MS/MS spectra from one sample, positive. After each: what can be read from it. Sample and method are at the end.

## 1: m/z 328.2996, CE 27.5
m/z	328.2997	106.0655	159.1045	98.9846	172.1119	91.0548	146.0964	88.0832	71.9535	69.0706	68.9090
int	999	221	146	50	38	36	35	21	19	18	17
assignment	C23H38N+ precursor	C7H8N+	C11H13N+•	-	C12H14N+ (loss of C11H24)	C7H7+	C10H12N+ (loss of C13H26)	-	-	C5H9+	-
Result: Best ion formula, uncertain: C23H38N+.
Chance of each structure for C23H37N [M+H]+: 4-ethenyl-N-pentadec-1-en-2-ylaniline, C=Cc1ccc(NC(=C)CCCCCCCCCCCCC)cc1 (0.12) | C=CNc1cc(CC(C)(C)CC(C)CC(C)(C)C)ccc1C(=C)C (0.04) | 1-dodecyl-3,3-dimethyl-2-methylideneindole, C=C1N(CCCCCCCCCCCC)c2ccccc2C1(C)C (0.03) | something else (0.81)

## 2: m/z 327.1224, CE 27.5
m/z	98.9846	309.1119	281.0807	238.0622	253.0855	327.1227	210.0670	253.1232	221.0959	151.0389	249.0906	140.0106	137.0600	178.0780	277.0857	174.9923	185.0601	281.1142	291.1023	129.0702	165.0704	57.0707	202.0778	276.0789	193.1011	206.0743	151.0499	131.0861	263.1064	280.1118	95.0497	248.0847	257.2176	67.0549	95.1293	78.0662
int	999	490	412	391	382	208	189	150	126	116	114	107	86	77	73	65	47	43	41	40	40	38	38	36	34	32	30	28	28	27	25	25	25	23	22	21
assignment	-	C19H17O4+ (loss of H2O)	C17H13O4+ (loss of C2H6O)	C15H10O3+•	C16H13O3+ (loss of C3H6O2)	C19H19O5+ precursor	C14H10O2+•	C17H17O2+ (loss of C2H2O3)	C16H13O+ (loss of C3H6O4)	C8H7O3+ (loss of C11H12O2)	C17H13O2+ (loss of C2H6O3)	C6H4O4+•	C8H9O2+ (loss of C11H10O3)	-	C18H13O3+ (loss of CH6O2)	-	C12H9O2+ (loss of C7H10O3)	-	C19H15O3+ (loss of 2 H2O)	C10H9+ (loss of C9H10O5)	C13H9+ (loss of C6H10O5)	-	-	-	-	-	-	-	-	-	-	-	-	-	-	-
Result: Likely formula C19H18O5 ([M+H]+, ion C19H19O5+).

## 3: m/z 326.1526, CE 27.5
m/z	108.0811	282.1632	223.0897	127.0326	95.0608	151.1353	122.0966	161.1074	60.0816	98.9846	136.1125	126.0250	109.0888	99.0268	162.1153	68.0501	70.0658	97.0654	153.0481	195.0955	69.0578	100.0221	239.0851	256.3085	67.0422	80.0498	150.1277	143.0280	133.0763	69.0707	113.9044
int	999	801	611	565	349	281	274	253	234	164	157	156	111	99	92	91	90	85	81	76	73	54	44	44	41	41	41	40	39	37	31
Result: Neutral losses: CO2 to 282.1632. Fragments with one fitting formula: 161.1074 C10H13N2+, 136.1125 C9H14N+, 122.0966 C8H12N+, 108.0811 C7H10N+, 97.0654 C6H9O+, 95.0608 C5H7N2+, 68.0501 C4H6N+.

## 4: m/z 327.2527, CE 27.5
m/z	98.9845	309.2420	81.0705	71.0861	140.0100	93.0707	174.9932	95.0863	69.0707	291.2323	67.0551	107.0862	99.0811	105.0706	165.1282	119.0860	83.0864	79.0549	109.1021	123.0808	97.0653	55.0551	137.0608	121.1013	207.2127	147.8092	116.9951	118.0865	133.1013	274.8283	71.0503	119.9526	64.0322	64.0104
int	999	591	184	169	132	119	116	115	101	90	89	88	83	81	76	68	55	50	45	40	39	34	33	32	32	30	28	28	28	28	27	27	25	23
assignment	-	C19H33O3+ (loss of H2O)	C6H9+	C5H11+	-	C7H9+	-	C7H11+	C5H9+	C19H31O2+ (loss of 2 H2O)	C5H7+	C8H11+	C6H11O+	C8H9+	C11H17O+ (loss of C8H18O3)	C9H11+	C6H11+	C6H7+	C8H13+	C8H11O+	-	-	-	-	-	-	-	-	-	-	-	-	-	-
Result: Best ion formula, uncertain: C19H35O4+. The call may need more than this one scan.

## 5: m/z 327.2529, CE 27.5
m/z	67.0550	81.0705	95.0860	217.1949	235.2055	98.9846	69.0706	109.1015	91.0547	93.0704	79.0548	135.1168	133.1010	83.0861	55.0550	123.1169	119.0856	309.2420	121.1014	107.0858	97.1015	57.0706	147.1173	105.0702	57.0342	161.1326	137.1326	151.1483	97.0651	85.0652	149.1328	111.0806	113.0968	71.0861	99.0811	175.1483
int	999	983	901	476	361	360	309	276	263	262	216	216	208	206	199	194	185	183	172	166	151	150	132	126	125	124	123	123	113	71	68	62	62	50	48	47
assignment	C5H7+	C6H9+	C7H11+	C16H25+ (loss of C3H10O4)	C16H27O+ (loss of C3H8O3)	-	C5H9+	C8H13+	C7H7+	C7H9+	C6H7+	C10H15+ (loss of C9H20O4)	C10H13+ (loss of C9H22O4)	C6H11+	C4H7+	C9H15+	C9H11+	C19H33O3+ (loss of H2O)	C9H13+	C8H11+	C7H13+	C4H9+	C11H15+ (loss of C8H20O4)	C8H9+	C3H5O+	C12H17+ (loss of C7H18O4)	C10H17+ (loss of C9H18O4)	C11H19+ (loss of C8H16O4)	C6H9O+	C5H9O+	C11H17+ (loss of C8H18O4)	C7H11O+	C7H13O+	C5H11+	C6H11O+	C13H19+ (loss of C6H16O4)
Result: A weak lead: MG 16:2, C19H34O4, [M+H]+.

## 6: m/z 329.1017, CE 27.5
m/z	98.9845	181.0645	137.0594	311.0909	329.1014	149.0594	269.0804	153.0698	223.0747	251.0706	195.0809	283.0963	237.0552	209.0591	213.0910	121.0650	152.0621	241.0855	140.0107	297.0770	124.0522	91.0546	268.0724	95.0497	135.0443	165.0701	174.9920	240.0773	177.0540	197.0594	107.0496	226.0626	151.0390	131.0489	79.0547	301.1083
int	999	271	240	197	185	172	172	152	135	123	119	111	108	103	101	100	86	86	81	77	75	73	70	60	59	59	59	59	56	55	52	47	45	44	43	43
assignment	-	C13H9O+ (loss of C5H8O5)	C8H9O2+ (loss of C10H8O4)	C18H15O5+ (loss of H2O)	C18H17O6+ precursor	C9H9O2+ (loss of C9H8O4)	C16H13O4+ (loss of C2H4O2)	C12H9+ (loss of C6H8O6)	C15H11O2+ (loss of C3H6O4)	C16H11O3+ (loss of C2H6O3)	C14H11O+ (loss of C4H6O5)	C17H15O4+ (loss of CH2O2)	C15H9O3+ (loss of C3H8O3)	C14H9O2+ (loss of C4H8O4)	C14H13O2+ (loss of C4H4O4)	C8H9O+	-	C15H13O3+ (loss of C3H4O3)	-	C17H13O5+ (loss of CH4O)	-	C7H7+	-	C6H7O+	C8H7O2+ (loss of C10H10O4)	C13H9+ (loss of C5H8O6)	-	-	C10H9O3+ (loss of C8H8O3)	C13H9O2+ (loss of C5H8O4)	C7H7O+	-	C8H7O3+ (loss of C10H10O3)	C9H7O+ (loss of C9H10O5)	C6H7+	C17H17O5+ (loss of CO)
Result: Likely formula C18H16O6 ([M+H]+, ion C18H17O6+).
Chance of each structure for C18H16O6 [M+H]+: COc1cc(C2Oc3c(OC)cc(C=O)cc3C2C=O)ccc1O (in silico) (0.12) | something else (0.88)

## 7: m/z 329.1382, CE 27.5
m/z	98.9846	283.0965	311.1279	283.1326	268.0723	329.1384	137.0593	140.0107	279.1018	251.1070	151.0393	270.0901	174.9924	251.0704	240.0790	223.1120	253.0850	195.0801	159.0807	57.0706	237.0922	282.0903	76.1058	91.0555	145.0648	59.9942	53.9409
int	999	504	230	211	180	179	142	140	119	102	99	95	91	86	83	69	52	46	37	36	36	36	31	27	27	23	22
assignment	-	C17H15O4+ (loss of C2H6O)	C19H19O4+ (loss of H2O)	C18H19O3+ (loss of CH2O2)	-	C19H21O5+ precursor	C8H9O2+ (loss of C11H12O3)	C6H4O4+•	C18H15O3+ (loss of CH6O2)	C17H15O2+ (loss of C2H6O3)	C8H7O3+ (loss of C11H14O2)	-	-	C16H11O3+ (loss of C3H10O2)	-	C16H15O+ (loss of C3H6O4)	-	C14H11O+ (loss of C5H10O4)	-	-	-	-	-	-	-	-	-
Result: The ion is C19H21O5+.

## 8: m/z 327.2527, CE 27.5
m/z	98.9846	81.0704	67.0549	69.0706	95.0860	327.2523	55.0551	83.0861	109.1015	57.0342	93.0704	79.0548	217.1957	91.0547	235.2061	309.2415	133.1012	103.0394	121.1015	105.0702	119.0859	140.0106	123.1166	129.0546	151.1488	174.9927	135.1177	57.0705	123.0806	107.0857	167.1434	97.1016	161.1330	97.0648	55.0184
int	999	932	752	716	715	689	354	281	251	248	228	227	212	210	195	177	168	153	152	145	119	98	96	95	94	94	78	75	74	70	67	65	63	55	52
assignment	-	C6H9+	C5H7+	C5H9+	C7H11+	C19H35O4+ precursor	C4H7+	C6H11+	C8H13+	C3H5O+	C7H9+	C6H7+	C16H25+ (loss of C3H10O4)	C7H7+	C16H27O+ (loss of C3H8O3)	-	C10H13+ (loss of C9H22O4)	C4H7O3+	C9H13+	C8H9+	C9H11+	-	C9H15+	C6H9O3+ (loss of C13H26O)	C11H19+ (loss of C8H16O4)	-	C10H15+ (loss of C9H20O4)	C4H9+	C8H11O+	C8H11+	C11H19O+ (loss of C8H16O3)	C7H13+	C12H17+ (loss of C7H18O4)	C6H9O+	C3H3O+
Result: The ion is C19H35O4+.

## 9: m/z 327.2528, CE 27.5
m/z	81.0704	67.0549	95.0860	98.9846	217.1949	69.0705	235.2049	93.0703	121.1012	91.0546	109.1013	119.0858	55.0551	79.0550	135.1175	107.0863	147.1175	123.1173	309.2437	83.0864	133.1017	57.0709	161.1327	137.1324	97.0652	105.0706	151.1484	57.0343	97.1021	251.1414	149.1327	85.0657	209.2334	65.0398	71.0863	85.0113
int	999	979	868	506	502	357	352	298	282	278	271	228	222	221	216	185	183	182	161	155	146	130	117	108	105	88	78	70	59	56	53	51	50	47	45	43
assignment	C6H9+	C5H7+	C7H11+	-	C16H25+ (loss of C3H10O4)	C5H9+	-	C7H9+	C9H13+	C7H7+	C8H13+	C9H11+	C4H7+	C6H7+	C10H15+ (loss of C9H20O4)	C8H11+	C11H15+ (loss of C8H20O4)	C9H15+	C19H33O3+ (loss of H2O)	C6H11+	C10H13+ (loss of C9H22O4)	C4H9+	C12H17+ (loss of C7H18O4)	C10H17+ (loss of C9H18O4)	C6H9O+	C8H9+	C11H19+ (loss of C8H16O4)	C3H5O+	C7H13+	-	C11H17+ (loss of C8H18O4)	C5H9O+	-	-	C5H11+	-
Result: Probably MG 16:2, C19H34O4, as [M+H]+.

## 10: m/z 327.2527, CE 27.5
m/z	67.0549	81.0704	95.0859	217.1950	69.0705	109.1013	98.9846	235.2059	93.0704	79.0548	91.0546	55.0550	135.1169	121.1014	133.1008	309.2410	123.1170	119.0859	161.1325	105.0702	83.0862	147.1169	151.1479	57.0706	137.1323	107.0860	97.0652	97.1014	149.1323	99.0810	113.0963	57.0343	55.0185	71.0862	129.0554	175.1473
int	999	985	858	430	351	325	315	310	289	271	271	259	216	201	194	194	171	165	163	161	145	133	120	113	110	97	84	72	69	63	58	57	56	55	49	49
assignment	C5H7+	C6H9+	C7H11+	C16H25+ (loss of C3H10O4)	C5H9+	C8H13+	-	C16H27O+ (loss of C3H8O3)	C7H9+	C6H7+	C7H7+	C4H7+	C10H15+ (loss of C9H20O4)	C9H13+	C10H13+ (loss of C9H22O4)	-	C9H15+	C9H11+	C12H17+ (loss of C7H18O4)	C8H9+	C6H11+	C11H15+ (loss of C8H20O4)	C11H19+ (loss of C8H16O4)	C4H9+	C10H17+ (loss of C9H18O4)	C8H11+	C6H9O+	C7H13+	C11H17+ (loss of C8H18O4)	C6H11O+	C7H13O+	C3H5O+	C3H3O+	C5H11+	C6H9O3+ (loss of C13H26O)	-
Result: A weak lead: MG 16:2, C19H34O4, [M+H]+.

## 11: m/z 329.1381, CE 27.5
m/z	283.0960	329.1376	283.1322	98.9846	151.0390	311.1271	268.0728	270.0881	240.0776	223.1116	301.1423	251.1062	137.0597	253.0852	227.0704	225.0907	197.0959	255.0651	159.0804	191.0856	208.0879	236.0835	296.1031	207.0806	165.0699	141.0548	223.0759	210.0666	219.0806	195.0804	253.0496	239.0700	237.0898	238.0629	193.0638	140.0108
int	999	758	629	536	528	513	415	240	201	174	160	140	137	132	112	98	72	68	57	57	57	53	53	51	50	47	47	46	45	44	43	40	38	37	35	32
assignment	C17H15O4+ (loss of C2H6O)	C19H21O5+ precursor	C18H19O3+ (loss of CH2O2)	-	C8H7O3+ (loss of C11H14O2)	C19H19O4+ (loss of H2O)	C16H12O4+•	C16H14O4+•	C15H12O3+•	C16H15O+ (loss of C3H6O4)	-	C17H15O2+ (loss of C2H6O3)	C8H9O2+ (loss of C11H12O3)	-	C14H11O3+ (loss of C5H10O2)	C15H13O2+ (loss of C4H8O3)	C14H13O+ (loss of C5H8O4)	C15H11O4+ (loss of C4H10O)	C11H11O+ (loss of C8H10O4)	C15H11+ (loss of C4H10O5)	-	-	-	C15H11O+ (loss of C4H10O4)	C13H9+ (loss of C6H12O5)	C7H9O3+ (loss of C12H12O2)	C15H11O2+ (loss of C4H10O3)	-	C16H11O+ (loss of C3H10O4)	C14H11O+ (loss of C5H10O4)	-	C15H11O3+ (loss of C4H10O2)	-	-	-	-
Result: Tentatively COc1cc(-c2cc3cc(CCCO)cc(OC)c3o2)ccc1O or a related isomer (C19H20O5, [M+H]+). Likely class: 2-arylbenzofuran flavonoids.
Chance of each structure for C19H20O5 [M+H]+: COc1cc(-c2cc3cc(CCCO)cc(OC)c3o2)ccc1O (0.40) | something else (0.60)

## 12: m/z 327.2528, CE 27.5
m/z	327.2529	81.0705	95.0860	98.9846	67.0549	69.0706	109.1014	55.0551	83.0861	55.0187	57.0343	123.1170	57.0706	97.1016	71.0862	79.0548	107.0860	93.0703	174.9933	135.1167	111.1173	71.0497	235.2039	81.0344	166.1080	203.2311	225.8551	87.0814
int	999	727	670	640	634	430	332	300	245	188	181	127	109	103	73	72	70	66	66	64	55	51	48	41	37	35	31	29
assignment	C19H35O4+ precursor	C6H9+	C7H11+	-	C5H7+	C5H9+	C8H13+	C4H7+	C6H11+	C3H3O+	C3H5O+	C9H15+	C4H9+	C7H13+	C5H11+	C6H7+	C8H11+	C7H9+	-	C10H15+ (loss of C9H20O4)	C8H15+	C4H7O+	-	C5H5O+	-	-	-	-
Result: Best ion formula, uncertain: C19H35O4+. The call may need more than this one scan.

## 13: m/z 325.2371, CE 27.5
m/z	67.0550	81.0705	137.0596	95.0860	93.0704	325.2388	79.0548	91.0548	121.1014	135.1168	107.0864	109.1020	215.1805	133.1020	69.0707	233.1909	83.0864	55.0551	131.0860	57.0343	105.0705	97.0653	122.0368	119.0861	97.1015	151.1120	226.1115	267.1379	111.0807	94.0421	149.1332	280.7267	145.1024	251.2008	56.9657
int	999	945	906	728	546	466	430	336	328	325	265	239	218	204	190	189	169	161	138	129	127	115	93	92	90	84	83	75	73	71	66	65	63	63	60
assignment	C5H7+	C6H9+	C8H9O2+ (loss of C11H24O2)	C7H11+	C7H9+	C19H33O4+ precursor	C6H7+	C7H7+	C9H13+	C10H15+ (loss of C9H18O4)	C8H11+	C8H13+	C16H23+ (loss of C3H10O4)	C10H13+ (loss of C9H20O4)	C5H9+	C16H25O+ (loss of C3H8O3)	C6H11+	C4H7+	C10H11+ (loss of C9H22O4)	C3H5O+	C8H9+	C6H9O+	-	C9H11+	C7H13+	C10H15O+ (loss of C9H18O3)	-	-	C7H11O+	-	C11H17+ (loss of C8H16O4)	-	-	C16H27O2+ (loss of C3H6O2)	-
Result: Probably MG 16:3, C19H32O4, as [M+H]+.

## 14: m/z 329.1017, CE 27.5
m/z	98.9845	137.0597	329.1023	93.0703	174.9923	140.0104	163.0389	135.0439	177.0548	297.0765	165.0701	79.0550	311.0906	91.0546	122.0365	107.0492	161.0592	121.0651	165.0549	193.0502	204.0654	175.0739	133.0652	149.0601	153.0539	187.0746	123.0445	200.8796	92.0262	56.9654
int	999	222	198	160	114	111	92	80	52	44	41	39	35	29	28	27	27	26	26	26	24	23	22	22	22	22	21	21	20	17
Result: Best ion formula, uncertain: C18H17O6+. Much of the strong signal is not assigned to this ion.

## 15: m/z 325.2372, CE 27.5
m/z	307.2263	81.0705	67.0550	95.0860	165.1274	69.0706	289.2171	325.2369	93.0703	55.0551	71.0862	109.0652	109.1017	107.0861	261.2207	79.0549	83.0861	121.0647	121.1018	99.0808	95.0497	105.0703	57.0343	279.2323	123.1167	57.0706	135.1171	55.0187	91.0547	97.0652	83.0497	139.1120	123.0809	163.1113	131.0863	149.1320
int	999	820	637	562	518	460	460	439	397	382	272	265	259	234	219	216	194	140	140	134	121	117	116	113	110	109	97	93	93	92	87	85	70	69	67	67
assignment	C19H31O3+ (loss of H2O)	C6H9+	C5H7+	C7H11+	C11H17O+ (loss of C8H16O3)	C5H9+	C19H29O2+ (loss of 2 H2O)	C19H33O4+ precursor	C7H9+	C4H7+	C5H11+	C7H9O+	C8H13+	C8H11+	C18H29O+ (loss of CH2O2 + H2O)	C6H7+	C6H11+	C8H9O+	C9H13+	C6H11O+	C6H7O+	C8H9+	C3H5O+	C18H31O2+ (loss of CH2O2)	C9H15+	C4H9+	C10H15+ (loss of C9H18O4)	C3H3O+	C7H7+	C6H9O+	C5H7O+	C9H15O+ (loss of C10H18O3)	C8H11O+	C11H15O+ (loss of C8H18O3)	C10H11+ (loss of C9H22O4)	C11H17+ (loss of C8H16O4)
Result: Likely formula C19H32O4 ([M+H]+, ion C19H33O4+).

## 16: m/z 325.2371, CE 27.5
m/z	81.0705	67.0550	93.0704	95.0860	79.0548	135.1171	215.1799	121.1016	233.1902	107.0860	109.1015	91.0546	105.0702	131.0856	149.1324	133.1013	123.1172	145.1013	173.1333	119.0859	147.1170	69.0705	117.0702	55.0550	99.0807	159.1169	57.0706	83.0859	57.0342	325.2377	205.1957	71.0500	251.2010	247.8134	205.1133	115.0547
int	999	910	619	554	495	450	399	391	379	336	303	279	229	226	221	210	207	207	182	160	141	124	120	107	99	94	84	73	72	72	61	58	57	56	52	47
assignment	C6H9+	C5H7+	C7H9+	C7H11+	C6H7+	C10H15+ (loss of C9H18O4)	C16H23+ (loss of C3H10O4)	C9H13+	C16H25O+ (loss of C3H8O3)	C8H11+	C8H13+	C7H7+	C8H9+	C10H11+ (loss of C9H22O4)	C11H17+ (loss of C8H16O4)	C10H13+ (loss of C9H20O4)	C9H15+	C11H13+ (loss of C8H20O4)	C13H17+ (loss of C6H16O4)	C9H11+	C11H15+ (loss of C8H18O4)	C5H9+	C9H9+	C4H7+	C6H11O+	C12H15+ (loss of C7H18O4)	C4H9+	C6H11+	C3H5O+	C19H33O4+ precursor	C15H25+ (loss of C4H8O4)	C4H7O+	C16H27O2+ (loss of C3H6O2)	-	-	C9H7+
Result: Probably MG 16:3, C19H32O4, as [M+H]+.

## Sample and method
Source given for the study: Ginkgo biloba
MS platform: Q Exactive
Dataset: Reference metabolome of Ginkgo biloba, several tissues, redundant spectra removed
